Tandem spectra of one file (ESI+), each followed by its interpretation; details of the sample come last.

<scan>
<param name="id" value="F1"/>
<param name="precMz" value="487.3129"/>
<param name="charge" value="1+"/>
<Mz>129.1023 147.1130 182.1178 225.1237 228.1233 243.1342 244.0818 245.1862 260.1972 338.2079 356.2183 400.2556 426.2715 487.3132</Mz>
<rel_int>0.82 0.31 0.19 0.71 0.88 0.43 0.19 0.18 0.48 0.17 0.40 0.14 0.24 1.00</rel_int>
<ann>"" "C6H15N2O2+" "C10H16NO2+" "C11H17N2O3+" "C11H18NO4+" "C11H19N2O4+" "C10H14NO6+" "C12H25N2O3+" "C12H26N3O3+" "C17H28N3O4+" "C17H30N3O5+" "C20H36N2O6+•" "C22H38N2O6+•" "C23H43N4O7+ precursor"</ann>
</scan>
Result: Likely formula C23H42N4O7 ([M+H]+, ion C23H43N4O7+). (p = 0.90). RT = 203 s

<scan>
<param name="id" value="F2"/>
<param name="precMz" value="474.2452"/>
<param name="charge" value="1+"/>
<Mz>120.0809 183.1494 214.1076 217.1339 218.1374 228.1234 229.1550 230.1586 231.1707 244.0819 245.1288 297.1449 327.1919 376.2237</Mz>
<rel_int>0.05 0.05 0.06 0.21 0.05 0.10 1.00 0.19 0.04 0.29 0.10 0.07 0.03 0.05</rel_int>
<ann>"" "C10H19N2O+" "C10H16NO4+" "C13H17N2O+" "" "C11H18NO4+" "C11H21N2O3+" "" "C11H23N2O3+" "C10H14NO6+" "C14H17N2O2+" "C14H21N2O5+" "" "C20H30N3O4+ loss of CH6O5"</ann>
</scan>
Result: Best ion formula, uncertain: C21H36N3O9+. (p = 0.64). RT = 195 s

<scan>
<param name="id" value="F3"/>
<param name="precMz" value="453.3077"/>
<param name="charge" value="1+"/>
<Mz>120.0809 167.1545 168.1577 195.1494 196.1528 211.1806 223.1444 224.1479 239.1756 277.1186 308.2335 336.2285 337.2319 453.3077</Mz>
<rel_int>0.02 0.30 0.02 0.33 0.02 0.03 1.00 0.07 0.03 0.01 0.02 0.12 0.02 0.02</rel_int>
<ann>"" "C10H19N2+" "" "C11H19N2O+" "" "" "C12H19N2O2+" "" "" "" "" "C18H30N3O3+" "" "C23H41N4O5+ precursor"</ann>
</scan>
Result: Likely formula C23H40N4O5 ([M+H]+, ion C23H41N4O5+). (p = 0.73). RT = 199 s

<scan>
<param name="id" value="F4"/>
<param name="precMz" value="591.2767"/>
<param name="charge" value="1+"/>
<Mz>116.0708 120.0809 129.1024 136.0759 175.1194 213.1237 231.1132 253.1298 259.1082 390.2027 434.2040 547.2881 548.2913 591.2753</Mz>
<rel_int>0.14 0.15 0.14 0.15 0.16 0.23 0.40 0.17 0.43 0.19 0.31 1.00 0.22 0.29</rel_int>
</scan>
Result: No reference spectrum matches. Formula: undetermined. Mass differences fit CO2 to 547.2881. Low-mass fragments fit 116.0708 C5H10NO2+. RT = 185 s

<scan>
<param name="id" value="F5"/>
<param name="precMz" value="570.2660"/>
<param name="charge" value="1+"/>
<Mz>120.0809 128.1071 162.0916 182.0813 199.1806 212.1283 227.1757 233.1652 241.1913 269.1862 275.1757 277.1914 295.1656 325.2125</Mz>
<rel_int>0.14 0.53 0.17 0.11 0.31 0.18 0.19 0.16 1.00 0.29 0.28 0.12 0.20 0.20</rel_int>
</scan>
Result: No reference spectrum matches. Candidate ion formulas, none certain: C26H40N3O11+ 0.45. Low-mass fragments fit 128.1071 C7H14NO+. RT = 202 s

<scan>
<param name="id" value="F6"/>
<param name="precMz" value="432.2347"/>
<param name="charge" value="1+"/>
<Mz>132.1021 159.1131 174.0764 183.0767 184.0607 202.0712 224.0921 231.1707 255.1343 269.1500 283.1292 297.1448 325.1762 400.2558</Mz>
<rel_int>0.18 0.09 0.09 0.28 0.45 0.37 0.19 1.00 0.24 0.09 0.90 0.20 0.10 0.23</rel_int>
<ann>"C6H14NO2+" "C7H15N2O2+" "C7H12NO4+" "C8H11N2O3+" "C8H10NO4+" "C8H12NO5+" "C11H14NO4+" "C11H23N2O3+" "C12H19N2O4+" "C13H21N2O4+" "C13H19N2O5+" "C14H21N2O5+" "C16H25N2O5+" ""</ann>
</scan>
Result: Likely formula C19H33N3O8 ([M+H]+, ion C19H34N3O8+). (p = 0.87). RT = 191 s

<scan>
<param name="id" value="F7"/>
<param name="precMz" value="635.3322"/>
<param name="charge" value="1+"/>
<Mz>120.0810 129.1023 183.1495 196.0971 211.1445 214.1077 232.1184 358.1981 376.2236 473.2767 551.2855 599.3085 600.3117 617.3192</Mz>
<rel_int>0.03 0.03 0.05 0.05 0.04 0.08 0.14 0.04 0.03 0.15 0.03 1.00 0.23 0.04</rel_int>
<ann>"" "" "C10H19N2O+" "C10H14NO3+" "C11H19N2O2+" "C10H16NO4+" "C10H18NO5+" "" "" "C25H37N4O5+" "" "C31H43N4O8+ loss of 2 H2O" "" ""</ann>
</scan>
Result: Best ion formula, uncertain: C31H47N4O10+. (p = 0.67). RT = 190 s

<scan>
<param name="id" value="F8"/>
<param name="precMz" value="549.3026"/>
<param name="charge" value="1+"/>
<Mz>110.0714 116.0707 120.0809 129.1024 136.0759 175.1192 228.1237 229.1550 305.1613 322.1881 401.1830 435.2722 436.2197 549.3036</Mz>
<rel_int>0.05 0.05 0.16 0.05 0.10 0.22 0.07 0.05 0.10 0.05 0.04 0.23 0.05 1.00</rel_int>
<ann>"C5H8N3+" "C5H10NO2+" "" "" "" "C6H15N4O2+" "" "C11H21N2O3+" "C15H21N4O3+" "C15H24N5O3+" "C20H25N4O5+" "C21H35N6O4+" "C20H30N5O6+" "C26H41N6O7+ precursor"</ann>
</scan>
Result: Likely formula C26H40N6O7 ([M+H]+, ion C26H41N6O7+). (p = 0.71). RT = 203 s

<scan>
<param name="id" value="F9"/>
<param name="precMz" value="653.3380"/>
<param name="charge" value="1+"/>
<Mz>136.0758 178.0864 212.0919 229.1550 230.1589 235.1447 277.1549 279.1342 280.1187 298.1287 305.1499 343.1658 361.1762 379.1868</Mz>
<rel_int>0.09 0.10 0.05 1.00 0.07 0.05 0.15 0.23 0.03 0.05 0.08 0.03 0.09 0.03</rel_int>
<ann>"" "C10H12NO2+" "C10H14NO4+" "C11H21N2O3+" "" "C13H19N2O2+" "C15H21N2O3+" "C14H19N2O4+" "" "C14H20NO6+" "C16H21N2O4+" "" "C19H25N2O5+" ""</ann>
</scan>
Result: Best ion formula, uncertain: C31H49N4O11+. A better scan would help confirm this. (p = 0.64). RT = 201 s

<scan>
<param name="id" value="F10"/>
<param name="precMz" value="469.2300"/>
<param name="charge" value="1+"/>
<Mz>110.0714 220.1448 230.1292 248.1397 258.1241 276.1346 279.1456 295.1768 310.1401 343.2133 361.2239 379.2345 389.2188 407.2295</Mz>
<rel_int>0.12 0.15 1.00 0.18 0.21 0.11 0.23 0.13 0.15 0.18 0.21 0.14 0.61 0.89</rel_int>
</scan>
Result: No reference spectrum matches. Candidate ion formulas, none certain: C21H33N4O8+ 0.29; C22H37N4O3S2+ 0.10. Low-mass fragments fit 110.0714 C5H8N3+. RT = 186 s

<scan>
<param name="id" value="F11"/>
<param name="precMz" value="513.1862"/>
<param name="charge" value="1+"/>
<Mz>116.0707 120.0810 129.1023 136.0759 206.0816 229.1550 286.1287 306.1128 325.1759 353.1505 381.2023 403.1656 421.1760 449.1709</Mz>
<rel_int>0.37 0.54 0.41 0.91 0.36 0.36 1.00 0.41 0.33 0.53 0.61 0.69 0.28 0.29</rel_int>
<ann>"C5H10NO2+" "" "" "" "C11H12NO3+" "C11H21N2O3+" "C13H20NO6+" "C19H16NO3+" "" "C20H21N2O4+" "" "C24H23N2O4+" "C24H25N2O5+ loss of C2H4O4" "C25H25N2O6+ loss of CH2O2 + H2O"</ann>
</scan>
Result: Likely formula C26H28N2O9 ([M+H]+, ion C26H29N2O9+). A better scan would help confirm this. (p = 0.79). RT = 199 s

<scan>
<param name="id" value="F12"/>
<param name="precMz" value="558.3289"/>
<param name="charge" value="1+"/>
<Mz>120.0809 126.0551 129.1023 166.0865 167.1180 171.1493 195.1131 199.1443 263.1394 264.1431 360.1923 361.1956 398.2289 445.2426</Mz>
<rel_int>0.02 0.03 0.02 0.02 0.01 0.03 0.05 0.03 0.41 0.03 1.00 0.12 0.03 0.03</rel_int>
<ann>"" "" "" "" "" "" "C10H15N2O2+" "" "C14H19N2O3+" "" "C19H26N3O4+" "" "" ""</ann>
</scan>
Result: [M+H]+ of C29H43N5O6; probably CC(C)C(N)C(=O)NC(C(=O)N1CCCC1C(=O)N1CCCC1C(=O)NC(Cc1ccccc1)C(=O)O)C(C)C or a near isomer. Class: Polypeptides. (p = 0.78). RT = 190 s.
Candidates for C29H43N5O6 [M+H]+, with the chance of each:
- 0.78 CC(C)C(N)C(=O)NC(C(=O)N1CCCC1C(=O)N1CCCC1C(=O)NC(Cc1ccccc1)C(=O)O)C(C)C
- 0.22 something else

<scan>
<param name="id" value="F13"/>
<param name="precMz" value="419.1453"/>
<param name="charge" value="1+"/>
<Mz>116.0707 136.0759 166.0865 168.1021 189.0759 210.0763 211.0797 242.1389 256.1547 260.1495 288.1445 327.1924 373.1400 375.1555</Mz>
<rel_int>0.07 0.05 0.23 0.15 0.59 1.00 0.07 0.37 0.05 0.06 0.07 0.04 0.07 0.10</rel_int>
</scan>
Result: Possibly a dimer of the ion at 210.0763. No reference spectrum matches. Formula: undetermined. Mass differences fit CO2 to 375.1555. Low-mass fragments fit 116.0707 C5H10NO2+. RT = 187 s

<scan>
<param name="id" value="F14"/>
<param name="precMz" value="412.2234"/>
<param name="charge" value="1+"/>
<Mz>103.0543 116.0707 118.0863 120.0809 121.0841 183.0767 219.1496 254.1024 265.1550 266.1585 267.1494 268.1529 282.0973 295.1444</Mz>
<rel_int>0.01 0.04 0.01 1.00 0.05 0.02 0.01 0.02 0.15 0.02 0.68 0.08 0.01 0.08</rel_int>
<ann>"" "C5H10NO2+" "" "" "" "" "" "" "C14H21N2O3+" "" "C17H19N2O+" "" "" "C18H19N2O2+"</ann>
</scan>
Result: [M+H]+ of C23H29N3O4; probably Phe-Phe-Val, CC(C)C(NC(=O)C(Cc1ccccc1)NC(=O)C(N)Cc1ccccc1)C(=O)O or a near isomer. Class: Carboxylic acids and derivatives. (p = 0.72). RT = 200 s.
Candidates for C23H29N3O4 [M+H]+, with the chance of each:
- 0.72 Phe-Phe-Val, CC(C)C(NC(=O)C(Cc1ccccc1)NC(=O)C(N)Cc1ccccc1)C(=O)O
- 0.28 something else

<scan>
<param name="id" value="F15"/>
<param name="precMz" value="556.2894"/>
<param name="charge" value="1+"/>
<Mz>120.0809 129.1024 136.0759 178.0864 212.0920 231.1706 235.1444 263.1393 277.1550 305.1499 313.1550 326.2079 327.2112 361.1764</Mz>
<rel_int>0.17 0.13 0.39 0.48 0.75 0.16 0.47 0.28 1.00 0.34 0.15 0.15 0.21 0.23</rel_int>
<ann>"" "" "" "C10H12NO2+" "C10H14NO4+" "C11H23N2O3+" "C13H19N2O2+" "C14H19N2O3+" "C15H21N2O3+" "C16H21N2O4+" "" "C16H28N3O4+" "C25H27+" "C19H25N2O5+"</ann>
</scan>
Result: Best ion formula, uncertain: C26H42N3O10+. This spectrum alone may not be enough to confirm it. (p = 0.62). RT = 188 s

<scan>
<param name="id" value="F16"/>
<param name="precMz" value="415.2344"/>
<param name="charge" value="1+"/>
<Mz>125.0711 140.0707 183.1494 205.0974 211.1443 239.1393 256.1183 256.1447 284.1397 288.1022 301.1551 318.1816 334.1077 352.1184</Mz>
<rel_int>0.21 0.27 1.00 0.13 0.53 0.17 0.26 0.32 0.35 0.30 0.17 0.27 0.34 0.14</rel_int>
<ann>"C6H9N2O+" "C7H10NO2+" "C10H19N2O+" "C11H13N2O2+" "C11H19N2O2+" "C12H19N2O3+" "" "C15H18N3O+" "C16H18N3O2+" "" "C17H21N2O3+" "C17H24N3O3+ loss of C5H7NO" "" ""</ann>
</scan>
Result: Tentatively CC(C)CC(NC(=O)C1CCCN1)C(=O)NC(Cc1c[nH]c2ccccc12)C(=O)O or a related isomer (C22H30N4O4, [M+H]+). (p = 0.50). RT = 197 s

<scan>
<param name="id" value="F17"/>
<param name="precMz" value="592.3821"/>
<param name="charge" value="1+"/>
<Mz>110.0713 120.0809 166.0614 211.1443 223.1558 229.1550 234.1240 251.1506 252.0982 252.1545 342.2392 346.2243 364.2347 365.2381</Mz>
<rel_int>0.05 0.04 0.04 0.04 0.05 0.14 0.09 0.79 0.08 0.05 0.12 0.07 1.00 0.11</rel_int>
<ann>"C5H8N3+" "" "C7H8N3O2+" "" "C11H19N4O+" "C11H21N2O3+" "C12H16N3O2+" "C12H19N4O2+" "C11H14N3O4+" "" "" "C18H28N5O2+" "C18H30N5O3+" ""</ann>
</scan>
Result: Tentatively CCC(C)C(NC(=O)C1CCCN1C(=O)C(Cc1cnc[nH]1)NC(=O)C(CC(C)C)NC(=O)C(N)CC(C)C)C(=O)O or a related isomer (C29H49N7O6, [M+H]+). Class: Polypeptides. (p = 0.52). RT = 196 s

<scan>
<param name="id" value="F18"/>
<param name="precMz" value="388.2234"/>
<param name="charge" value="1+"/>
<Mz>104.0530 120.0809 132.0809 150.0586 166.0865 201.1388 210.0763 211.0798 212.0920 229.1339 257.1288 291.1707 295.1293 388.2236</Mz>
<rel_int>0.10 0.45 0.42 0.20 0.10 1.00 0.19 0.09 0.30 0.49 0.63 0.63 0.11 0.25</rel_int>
<ann>"" "" "C9H10N+" "" "C9H12NO2+" "C13H17N2+" "C10H12NO4+" "" "C10H14NO4+" "C14H17N2O+" "C15H17N2O2+" "C16H23N2O3+ loss of C5H7NO" "" "C21H30N3O4+ precursor"</ann>
</scan>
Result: Likely formula C21H29N3O4 ([M+H]+, ion C21H30N3O4+). (p = 0.84). RT = 202 s

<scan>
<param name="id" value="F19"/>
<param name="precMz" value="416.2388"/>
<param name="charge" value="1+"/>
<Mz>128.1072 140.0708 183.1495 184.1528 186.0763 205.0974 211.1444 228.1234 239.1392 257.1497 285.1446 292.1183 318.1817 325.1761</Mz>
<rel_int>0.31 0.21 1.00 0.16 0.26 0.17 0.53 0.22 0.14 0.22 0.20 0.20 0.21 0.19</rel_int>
<ann>"C7H14NO+" "C7H10NO2+" "C10H19N2O+" "" "C8H12NO4+" "C11H13N2O2+" "C11H19N2O2+" "C11H18NO4+" "C12H19N2O3+" "C12H21N2O4+" "C13H21N2O5+" "" "C17H24N3O3+ loss of C2H10O4" "C16H25N2O5+ loss of C3H9NO2"</ann>
</scan>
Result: Best ion formula, uncertain: C19H34N3O7+. (p = 0.57). RT = 195 s

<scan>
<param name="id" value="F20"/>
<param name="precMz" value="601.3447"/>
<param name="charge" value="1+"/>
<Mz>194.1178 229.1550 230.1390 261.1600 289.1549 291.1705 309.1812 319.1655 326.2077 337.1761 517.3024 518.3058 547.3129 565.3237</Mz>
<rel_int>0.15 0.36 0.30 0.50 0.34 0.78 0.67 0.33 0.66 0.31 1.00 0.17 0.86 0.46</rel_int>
<ann>"C11H16NO2+" "C11H21N2O3+" "C11H20NO4+" "C15H21N2O2+" "C16H21N2O3+" "C16H23N2O3+" "C16H25N2O4+" "C17H23N2O4+" "C16H28N3O4+" "C17H25N2O5+" "" "" "C28H43N4O7+ loss of 3 H2O" "C28H45N4O8+ loss of 2 H2O"</ann>
</scan>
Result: Likely formula C28H48N4O10 ([M+H]+, ion C28H49N4O10+). (p = 0.72). RT = 197 s

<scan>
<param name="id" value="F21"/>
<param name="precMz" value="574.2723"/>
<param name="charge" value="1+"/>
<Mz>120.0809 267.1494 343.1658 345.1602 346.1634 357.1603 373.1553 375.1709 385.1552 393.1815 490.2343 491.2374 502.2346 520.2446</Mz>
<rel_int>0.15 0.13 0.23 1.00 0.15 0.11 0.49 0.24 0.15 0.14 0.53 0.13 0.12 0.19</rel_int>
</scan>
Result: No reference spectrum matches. Formula: undetermined. RT = 191 s

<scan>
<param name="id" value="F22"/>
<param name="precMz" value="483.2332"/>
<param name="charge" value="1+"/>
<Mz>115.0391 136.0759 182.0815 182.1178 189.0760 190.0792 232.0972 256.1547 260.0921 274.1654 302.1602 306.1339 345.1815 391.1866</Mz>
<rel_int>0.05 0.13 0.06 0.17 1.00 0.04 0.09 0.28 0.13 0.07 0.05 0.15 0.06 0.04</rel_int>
<ann>"C5H7O3+" "" "C9H12NO3+" "C10H16NO2+" "C8H13O5+" "" "C13H14NO3+" "C13H22NO4+" "C14H14NO4+" "C13H24NO5+" "C14H24NO6+" "C16H20NO5+" "C19H25N2O4+" "C20H27N2O6+ loss of C3H8O3"</ann>
</scan>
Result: Likely formula C23H34N2O9 ([M+H]+, ion C23H35N2O9+). (p = 0.84). RT = 196 s

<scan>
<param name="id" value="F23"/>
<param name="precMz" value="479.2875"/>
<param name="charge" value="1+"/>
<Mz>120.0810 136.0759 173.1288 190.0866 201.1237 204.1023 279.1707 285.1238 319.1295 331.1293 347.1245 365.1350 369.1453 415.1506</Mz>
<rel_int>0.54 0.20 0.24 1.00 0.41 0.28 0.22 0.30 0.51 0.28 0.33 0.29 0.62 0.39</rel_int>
<ann>"" "" "C8H17N2O2+" "C11H12NO2+" "C9H17N2O3+" "C12H14NO2+" "C15H23N2O3+" "" "C16H19N2O5+" "" "" "" "" ""</ann>
</scan>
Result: Likely formula C24H38N4O6 ([M+H]+, ion C24H39N4O6+). A better scan would help confirm this. (p = 0.83). RT = 192 s

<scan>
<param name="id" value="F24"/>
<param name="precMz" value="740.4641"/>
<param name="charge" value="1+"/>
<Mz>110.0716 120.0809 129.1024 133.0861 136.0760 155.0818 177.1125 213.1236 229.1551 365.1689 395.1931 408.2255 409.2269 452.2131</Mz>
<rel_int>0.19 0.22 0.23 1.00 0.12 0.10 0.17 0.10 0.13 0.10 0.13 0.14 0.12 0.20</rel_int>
<ann>"" "" "" "C6H13O3+" "" "" "C8H17O4+" "" "" "" "C17H31O10+" "" "" ""</ann>
</scan>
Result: Best ion formula, uncertain: C32H70NO17+. Class: Organooxygen compounds. (p = 0.82). RT = 197 s

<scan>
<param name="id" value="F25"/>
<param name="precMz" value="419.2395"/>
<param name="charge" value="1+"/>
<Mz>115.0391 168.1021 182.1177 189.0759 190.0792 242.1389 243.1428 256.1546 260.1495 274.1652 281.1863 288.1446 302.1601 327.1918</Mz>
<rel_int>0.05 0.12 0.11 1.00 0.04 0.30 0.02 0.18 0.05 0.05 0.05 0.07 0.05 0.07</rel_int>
<ann>"C5H7O3+" "C9H14NO2+" "C10H16NO2+" "C8H13O5+" "" "C12H20NO4+" "" "C13H22NO4+" "C12H22NO5+" "C13H24NO5+" "C15H25N2O3+" "C13H22NO6+" "C14H24NO6+" "C16H27N2O5+ loss of C3H8O3"</ann>
</scan>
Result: Best ion formula, uncertain: C19H35N2O8+. (p = 0.65). RT = 198 s

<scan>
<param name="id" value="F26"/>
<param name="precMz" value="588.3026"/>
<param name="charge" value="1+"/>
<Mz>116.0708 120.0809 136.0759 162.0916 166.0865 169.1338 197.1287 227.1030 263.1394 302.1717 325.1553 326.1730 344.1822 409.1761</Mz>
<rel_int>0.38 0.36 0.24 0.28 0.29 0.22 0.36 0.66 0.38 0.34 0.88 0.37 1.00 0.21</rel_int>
<ann>"C5H10NO2+" "" "" "C10H12NO+" "C9H12NO2+" "C9H17N2O+" "C10H17N2O2+" "C10H15N2O4+" "C14H19N2O3+" "C13H24N3O5+" "C19H21N2O3+" "" "C15H26N3O6+" "C23H25N2O5+"</ann>
</scan>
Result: Tentatively CC(C)C(NC(=O)C1CCCN1)C(=O)NC(CCC(=O)O)C(=O)N1CCCC1C(=O)NC(Cc1ccccc1)C(=O)O or a related isomer (C29H41N5O8, [M+H]+). (p = 0.51). RT = 188 s

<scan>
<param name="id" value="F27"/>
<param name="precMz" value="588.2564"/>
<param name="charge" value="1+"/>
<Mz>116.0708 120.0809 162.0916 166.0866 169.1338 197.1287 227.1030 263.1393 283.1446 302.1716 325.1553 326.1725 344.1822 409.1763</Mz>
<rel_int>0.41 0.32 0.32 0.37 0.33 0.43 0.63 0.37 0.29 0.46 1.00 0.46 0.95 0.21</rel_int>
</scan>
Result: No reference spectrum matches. Formula: undetermined. Low-mass fragments fit 169.1338 C9H17N2O+, 116.0708 C5H10NO2+. RT = 186 s

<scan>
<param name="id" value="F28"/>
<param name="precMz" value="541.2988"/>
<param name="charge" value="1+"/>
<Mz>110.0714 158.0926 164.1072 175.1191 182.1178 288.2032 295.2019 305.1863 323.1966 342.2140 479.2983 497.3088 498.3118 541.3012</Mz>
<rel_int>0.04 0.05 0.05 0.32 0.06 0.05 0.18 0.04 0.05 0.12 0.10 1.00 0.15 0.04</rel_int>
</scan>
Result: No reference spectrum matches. Candidate ion formulas, none certain: C24H41N6O8+ 0.08. Mass differences fit CO2 to 497.3088. Low-mass fragments fit 164.1072 C10H14NO+, 158.0926 C6H12N3O2+. RT = 196 s

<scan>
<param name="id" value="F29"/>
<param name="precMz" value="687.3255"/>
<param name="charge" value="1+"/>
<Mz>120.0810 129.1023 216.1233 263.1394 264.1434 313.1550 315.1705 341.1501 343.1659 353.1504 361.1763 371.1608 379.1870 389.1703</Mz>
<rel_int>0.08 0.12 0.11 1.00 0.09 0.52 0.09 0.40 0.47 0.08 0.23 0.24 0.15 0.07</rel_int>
<ann>"" "" "C10H18NO4+" "C14H19N2O3+" "" "C18H21N2O3+" "C18H23N2O3+" "C19H21N2O4+" "C19H23N2O4+" "C20H21N2O4+" "C19H25N2O5+" "C20H23N2O5+" "C19H27N2O6+" "C20H25N2O6+"</ann>
</scan>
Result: Likely formula C34H46N4O11 ([M+H]+, ion C34H47N4O11+). Class: Carboxylic acids and derivatives. (p = 0.87). RT = 193 s

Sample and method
Species: Viridibacillus sp. OK051
MS platform: Q Exactive
Medium: R2A
Extract: methanol-water (1:1)
Method: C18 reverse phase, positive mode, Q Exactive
Strain: Viridibacillus sp. OK051
Material: culture supernatant
Data set: Populus trees 153 microbial isolates
Accession: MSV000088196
